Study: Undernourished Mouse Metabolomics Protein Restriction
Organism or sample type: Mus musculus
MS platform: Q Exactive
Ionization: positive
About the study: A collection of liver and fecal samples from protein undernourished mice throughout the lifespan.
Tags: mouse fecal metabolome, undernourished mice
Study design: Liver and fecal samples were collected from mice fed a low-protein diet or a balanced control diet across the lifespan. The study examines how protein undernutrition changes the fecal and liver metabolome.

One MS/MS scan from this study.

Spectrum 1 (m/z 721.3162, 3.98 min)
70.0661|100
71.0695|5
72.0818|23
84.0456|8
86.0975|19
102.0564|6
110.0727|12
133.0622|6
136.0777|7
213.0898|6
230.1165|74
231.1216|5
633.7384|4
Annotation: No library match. No formula scored well. Small ions: 86.0975 C5H12N+, 84.0456 C4H6NO+, 72.0818 C4H10N+, 70.0661 C4H8N+. Commonly read as 86.0975 (leucine or isoleucine immonium), 70.0661 (proline immonium), though other structures fit.
